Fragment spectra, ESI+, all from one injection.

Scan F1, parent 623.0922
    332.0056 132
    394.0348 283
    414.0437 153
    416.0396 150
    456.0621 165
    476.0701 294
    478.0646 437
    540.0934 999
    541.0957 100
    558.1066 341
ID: Candidate ion formulas, none certain: C23H27O18S+ (score 0.30, explains 100%). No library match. tR 11.9 min.

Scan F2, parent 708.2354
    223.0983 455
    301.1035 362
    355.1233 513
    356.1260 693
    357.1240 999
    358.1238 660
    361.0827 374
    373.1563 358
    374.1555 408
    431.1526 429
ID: Candidate ion formulas, none certain: C29H42NO19+ (score 0.24, explains 96%). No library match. tR 12.9 min.

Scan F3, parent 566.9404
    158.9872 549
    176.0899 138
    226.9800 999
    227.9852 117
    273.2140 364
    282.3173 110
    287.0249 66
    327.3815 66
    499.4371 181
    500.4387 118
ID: Reads as inorganic or metal-containing ion. A better scan would help confirm this. Confidence 0.64. tR 14.0 min.

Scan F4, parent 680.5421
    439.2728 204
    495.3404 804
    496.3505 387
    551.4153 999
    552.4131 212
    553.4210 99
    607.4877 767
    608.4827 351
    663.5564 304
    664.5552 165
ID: Candidate ion formulas, none certain: C35H74N3O9+ (score 0.09, explains 80%). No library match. tR 12.8 min.

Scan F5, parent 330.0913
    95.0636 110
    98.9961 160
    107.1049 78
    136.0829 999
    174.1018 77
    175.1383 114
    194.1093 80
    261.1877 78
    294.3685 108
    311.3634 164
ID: Candidate ion formulas, none certain: C16H16N3O3S+ (score 0.23, explains 58%). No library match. tR 10.3 min.

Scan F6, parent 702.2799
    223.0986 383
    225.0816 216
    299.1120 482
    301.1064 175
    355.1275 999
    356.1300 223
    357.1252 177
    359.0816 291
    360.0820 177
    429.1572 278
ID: Candidate ion formulas, none certain: C32H48NO14S+ (score 0.20, explains 96%). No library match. tR 12.8 min.

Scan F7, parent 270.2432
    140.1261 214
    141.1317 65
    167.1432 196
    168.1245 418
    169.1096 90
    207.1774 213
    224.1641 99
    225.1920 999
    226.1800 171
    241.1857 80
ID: Ion formula probably C16H32NO2+. A better scan would help confirm this. Some main peaks are unassigned, so the spectrum may be mixed. tR 13.5 min.

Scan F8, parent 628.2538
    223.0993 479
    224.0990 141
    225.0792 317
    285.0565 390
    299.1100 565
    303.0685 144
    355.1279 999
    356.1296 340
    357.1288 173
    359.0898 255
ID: Reads as siloxane background ion. A better scan would help confirm this. Confidence 0.81. tR 12.4 min.

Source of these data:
Organism listed for the study: Colostethus panamansis
Acquired on: maXis
Run details: extract: ethyl acetate; medium: R2A broth; setting: ventral skin
Title: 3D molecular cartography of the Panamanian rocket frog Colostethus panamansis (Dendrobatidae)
